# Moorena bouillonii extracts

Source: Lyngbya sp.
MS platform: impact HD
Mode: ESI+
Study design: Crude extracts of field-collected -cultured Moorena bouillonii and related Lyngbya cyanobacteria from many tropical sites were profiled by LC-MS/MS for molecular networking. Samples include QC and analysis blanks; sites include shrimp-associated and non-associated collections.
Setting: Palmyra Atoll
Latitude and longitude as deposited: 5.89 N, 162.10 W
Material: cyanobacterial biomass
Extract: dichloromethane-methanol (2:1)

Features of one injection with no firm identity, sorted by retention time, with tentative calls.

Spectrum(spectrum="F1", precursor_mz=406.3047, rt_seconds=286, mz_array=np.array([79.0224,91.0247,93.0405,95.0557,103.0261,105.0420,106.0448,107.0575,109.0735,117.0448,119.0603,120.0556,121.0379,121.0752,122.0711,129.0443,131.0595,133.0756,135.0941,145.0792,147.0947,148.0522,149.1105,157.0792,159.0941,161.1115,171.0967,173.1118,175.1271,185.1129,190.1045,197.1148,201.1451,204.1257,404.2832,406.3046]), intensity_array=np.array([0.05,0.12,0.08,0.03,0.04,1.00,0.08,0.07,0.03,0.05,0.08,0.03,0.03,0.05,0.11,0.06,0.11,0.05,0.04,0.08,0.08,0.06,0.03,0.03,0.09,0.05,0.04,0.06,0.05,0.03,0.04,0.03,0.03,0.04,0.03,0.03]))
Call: Small ions: 133.0756 C8H9N2+, 129.0443 C8H5N2+, 122.0711 C6H8N3+, 119.0603 C7H7N2+, 117.0448 C7H5N2+.

Spectrum(spectrum="F2", precursor_mz=615.2581, rt_seconds=295, mz_array=np.array([121.0751,133.0778,159.0952,279.1827,301.2016,302.2029,339.2794,357.1963,472.2224,491.2089,500.2220,500.7301,507.2340,507.7424,510.2004,511.2107,524.2190,537.2463,537.7479,539.2404,540.2430,541.2469,543.7512,550.2563,564.2386,565.2439,566.2488,566.7554,567.2563,573.2568,573.7635,574.2667,574.7656,613.4081,615.2515]), intensity_array=np.array([0.01,0.01,0.01,0.01,0.15,0.02,0.04,0.02,0.02,0.01,0.01,0.01,0.01,0.01,0.04,0.01,0.01,0.03,0.01,1.00,0.41,0.09,0.02,0.02,0.01,0.01,0.02,0.02,0.02,0.01,0.05,0.03,0.01,0.04,0.01]), ann=["","","","","C16H29O5+","","","","","","","","","","","","","","","C32H36NaO6+ loss of C2H4O3","","","","","","","","","","","","","","","C34H40NaO9+ precursor"])
Call: Tentative composition C34H40NaO9+. Confidence 0.66.
Ranked candidates for C34H40O9 [M+Na]+: COc1cc(CC2CC#CC3CCCC34CCC(C4)Oc3cc(cc(O)c3O)C3CC(OC(=O)CO)CC2O3)ccc1O (in silico) 17%; other 83%

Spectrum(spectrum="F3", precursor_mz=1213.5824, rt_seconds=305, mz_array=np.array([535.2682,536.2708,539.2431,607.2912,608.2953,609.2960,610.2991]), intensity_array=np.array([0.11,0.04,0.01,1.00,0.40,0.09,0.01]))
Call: Tentative composition C72H77N8O10+. Some main peaks are unassigned, so the spectrum may be mixed.

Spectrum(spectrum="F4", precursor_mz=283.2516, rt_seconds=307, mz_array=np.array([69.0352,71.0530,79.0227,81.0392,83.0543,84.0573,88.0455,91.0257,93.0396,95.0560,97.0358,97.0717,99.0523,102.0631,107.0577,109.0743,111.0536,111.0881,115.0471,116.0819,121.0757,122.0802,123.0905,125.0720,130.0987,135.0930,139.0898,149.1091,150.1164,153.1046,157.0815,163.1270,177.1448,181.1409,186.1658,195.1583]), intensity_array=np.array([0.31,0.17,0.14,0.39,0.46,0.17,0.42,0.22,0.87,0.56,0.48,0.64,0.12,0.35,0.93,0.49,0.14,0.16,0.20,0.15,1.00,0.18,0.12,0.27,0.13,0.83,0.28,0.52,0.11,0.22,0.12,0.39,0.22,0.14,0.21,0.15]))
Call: Unknown.

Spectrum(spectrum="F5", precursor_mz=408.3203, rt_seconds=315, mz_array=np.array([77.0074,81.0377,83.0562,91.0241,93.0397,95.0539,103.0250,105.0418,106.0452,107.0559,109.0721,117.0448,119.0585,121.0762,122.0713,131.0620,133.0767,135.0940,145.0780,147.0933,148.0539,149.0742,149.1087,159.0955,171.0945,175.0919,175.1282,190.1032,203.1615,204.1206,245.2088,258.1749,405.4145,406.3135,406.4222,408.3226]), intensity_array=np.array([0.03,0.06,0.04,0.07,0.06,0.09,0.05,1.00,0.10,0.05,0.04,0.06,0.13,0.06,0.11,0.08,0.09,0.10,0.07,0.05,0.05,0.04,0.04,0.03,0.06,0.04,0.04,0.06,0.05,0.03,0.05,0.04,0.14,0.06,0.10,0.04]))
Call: Small ions: 122.0713 C6H8N3+, 121.0762 C7H9N2+, 117.0448 C7H5N2+.

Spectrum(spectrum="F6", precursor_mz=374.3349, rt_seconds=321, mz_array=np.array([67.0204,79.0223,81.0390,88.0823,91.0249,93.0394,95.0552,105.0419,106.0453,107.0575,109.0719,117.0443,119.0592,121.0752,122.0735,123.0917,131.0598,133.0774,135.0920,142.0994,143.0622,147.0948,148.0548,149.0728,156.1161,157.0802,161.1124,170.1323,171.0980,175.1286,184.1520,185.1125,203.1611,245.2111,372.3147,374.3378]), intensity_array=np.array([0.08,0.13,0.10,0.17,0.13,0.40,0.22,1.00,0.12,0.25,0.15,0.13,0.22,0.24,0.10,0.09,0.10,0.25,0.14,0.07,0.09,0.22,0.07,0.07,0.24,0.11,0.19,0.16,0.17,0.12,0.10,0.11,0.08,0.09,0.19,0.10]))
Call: Small ions: 135.0920 C8H11N2+, 131.0598 C8H7N2+, 123.0917 C7H11N2+, 117.0443 C7H5N2+.

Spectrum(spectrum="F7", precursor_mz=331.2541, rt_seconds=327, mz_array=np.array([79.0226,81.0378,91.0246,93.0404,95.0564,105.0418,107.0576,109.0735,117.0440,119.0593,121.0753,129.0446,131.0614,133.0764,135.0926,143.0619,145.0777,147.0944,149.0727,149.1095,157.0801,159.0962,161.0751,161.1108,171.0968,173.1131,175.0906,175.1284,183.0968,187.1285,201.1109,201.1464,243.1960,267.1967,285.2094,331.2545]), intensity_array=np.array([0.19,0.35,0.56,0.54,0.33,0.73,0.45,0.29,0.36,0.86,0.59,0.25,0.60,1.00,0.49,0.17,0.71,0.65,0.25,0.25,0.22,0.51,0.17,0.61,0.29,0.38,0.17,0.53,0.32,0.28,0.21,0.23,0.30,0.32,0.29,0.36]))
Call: Small ions: 129.0446 C8H5N2+.

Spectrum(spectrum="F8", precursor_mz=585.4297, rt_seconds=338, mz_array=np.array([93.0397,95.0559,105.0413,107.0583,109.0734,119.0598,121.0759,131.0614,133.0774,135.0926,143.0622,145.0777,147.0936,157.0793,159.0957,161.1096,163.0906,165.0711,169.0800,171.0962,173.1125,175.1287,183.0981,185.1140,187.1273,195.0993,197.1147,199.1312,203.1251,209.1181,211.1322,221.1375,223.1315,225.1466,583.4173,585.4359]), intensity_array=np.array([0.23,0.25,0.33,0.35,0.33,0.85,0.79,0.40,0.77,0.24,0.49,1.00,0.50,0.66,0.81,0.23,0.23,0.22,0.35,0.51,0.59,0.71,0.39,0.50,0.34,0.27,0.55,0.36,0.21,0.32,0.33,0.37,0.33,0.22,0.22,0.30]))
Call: Small ions: 121.0759 C7H9N2+, 119.0598 C7H7N2+.

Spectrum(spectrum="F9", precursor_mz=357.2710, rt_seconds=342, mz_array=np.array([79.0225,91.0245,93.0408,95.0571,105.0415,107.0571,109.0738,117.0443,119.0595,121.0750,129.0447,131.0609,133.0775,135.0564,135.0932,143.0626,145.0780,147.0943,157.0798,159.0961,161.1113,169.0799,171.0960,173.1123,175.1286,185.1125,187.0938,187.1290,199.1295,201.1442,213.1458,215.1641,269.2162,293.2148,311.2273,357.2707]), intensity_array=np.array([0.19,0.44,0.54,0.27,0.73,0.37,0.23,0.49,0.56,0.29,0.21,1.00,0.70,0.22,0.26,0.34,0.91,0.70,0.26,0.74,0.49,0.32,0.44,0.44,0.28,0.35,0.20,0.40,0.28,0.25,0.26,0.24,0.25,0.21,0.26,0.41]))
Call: Small ions: 131.0609 C8H7N2+, 129.0447 C8H5N2+, 117.0443 C7H5N2+.

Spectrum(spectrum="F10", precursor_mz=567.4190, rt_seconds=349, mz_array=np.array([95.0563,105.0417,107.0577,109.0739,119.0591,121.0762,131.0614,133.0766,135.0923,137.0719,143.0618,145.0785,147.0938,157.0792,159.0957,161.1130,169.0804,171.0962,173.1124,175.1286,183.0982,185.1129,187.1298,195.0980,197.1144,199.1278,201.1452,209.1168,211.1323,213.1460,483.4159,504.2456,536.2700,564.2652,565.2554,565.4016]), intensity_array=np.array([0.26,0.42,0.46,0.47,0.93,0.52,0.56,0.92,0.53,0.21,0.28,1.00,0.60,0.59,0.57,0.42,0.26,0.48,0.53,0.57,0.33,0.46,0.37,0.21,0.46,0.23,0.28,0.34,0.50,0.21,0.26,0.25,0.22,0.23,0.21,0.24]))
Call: Small ions: 135.0923 C8H11N2+, 133.0766 C8H9N2+, 121.0762 C7H9N2+.

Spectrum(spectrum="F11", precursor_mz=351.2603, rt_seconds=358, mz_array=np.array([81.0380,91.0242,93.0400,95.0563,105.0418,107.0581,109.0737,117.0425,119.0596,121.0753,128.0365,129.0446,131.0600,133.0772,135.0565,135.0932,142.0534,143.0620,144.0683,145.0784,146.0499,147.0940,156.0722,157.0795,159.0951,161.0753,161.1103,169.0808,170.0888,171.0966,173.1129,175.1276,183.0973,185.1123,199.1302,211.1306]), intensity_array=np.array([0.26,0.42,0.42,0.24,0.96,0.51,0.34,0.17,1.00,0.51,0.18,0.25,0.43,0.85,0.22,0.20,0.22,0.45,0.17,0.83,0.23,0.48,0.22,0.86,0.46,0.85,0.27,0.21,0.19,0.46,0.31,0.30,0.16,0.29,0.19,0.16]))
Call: Small ions: 131.0600 C8H7N2+, 129.0446 C8H5N2+.

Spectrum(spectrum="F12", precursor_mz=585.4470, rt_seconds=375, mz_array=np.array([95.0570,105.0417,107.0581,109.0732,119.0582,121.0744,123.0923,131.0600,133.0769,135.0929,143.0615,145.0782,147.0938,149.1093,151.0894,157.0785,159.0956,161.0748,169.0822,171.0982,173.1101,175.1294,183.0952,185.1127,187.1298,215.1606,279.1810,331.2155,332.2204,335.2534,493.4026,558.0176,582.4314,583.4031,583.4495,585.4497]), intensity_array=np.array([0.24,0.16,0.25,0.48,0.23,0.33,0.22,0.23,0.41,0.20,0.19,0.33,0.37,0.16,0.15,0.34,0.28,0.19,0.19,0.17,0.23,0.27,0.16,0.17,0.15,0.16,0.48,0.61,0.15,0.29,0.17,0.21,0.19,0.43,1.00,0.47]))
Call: Small ions: 131.0600 C8H7N2+, 123.0923 C7H11N2+.

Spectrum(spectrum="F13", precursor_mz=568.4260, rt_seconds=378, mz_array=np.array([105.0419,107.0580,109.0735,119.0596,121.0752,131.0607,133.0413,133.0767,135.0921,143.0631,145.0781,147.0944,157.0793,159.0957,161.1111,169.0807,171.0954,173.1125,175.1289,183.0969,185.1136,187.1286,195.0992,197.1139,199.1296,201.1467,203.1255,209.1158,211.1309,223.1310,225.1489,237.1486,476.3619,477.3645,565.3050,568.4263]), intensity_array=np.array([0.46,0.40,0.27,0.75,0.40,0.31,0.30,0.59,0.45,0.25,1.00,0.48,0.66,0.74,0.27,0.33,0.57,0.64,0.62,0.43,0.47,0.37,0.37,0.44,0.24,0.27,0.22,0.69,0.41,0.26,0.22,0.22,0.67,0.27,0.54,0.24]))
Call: Small ions: 135.0921 C8H11N2+, 131.0607 C8H7N2+.

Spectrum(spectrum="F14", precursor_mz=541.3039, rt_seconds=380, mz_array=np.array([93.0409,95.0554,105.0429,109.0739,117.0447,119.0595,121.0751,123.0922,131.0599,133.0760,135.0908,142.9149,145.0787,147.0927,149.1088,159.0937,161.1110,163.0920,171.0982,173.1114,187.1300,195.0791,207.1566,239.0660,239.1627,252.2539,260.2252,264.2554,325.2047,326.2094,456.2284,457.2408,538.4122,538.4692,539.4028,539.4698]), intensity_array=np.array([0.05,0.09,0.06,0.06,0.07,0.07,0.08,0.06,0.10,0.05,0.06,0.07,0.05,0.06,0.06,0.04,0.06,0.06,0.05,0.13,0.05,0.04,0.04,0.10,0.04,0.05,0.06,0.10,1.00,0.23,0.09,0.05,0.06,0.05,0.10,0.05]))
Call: Small ions: 131.0599 C8H7N2+, 123.0922 C7H11N2+, 117.0447 C7H5N2+.

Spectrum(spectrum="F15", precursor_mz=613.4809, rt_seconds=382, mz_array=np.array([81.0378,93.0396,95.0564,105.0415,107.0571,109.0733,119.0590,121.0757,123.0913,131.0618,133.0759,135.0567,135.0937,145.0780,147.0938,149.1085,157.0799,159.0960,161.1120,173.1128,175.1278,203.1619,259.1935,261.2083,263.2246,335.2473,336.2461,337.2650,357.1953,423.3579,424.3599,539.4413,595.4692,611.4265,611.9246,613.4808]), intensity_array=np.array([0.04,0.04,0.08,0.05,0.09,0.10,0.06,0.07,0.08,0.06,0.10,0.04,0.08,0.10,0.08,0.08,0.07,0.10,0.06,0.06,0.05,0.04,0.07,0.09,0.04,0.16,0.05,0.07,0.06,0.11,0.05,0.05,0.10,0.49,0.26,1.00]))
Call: Losses from the precursor: H2O to 595.4692. Small ions: 133.0759 C8H9N2+, 123.0913 C7H11N2+, 121.0757 C7H9N2+.
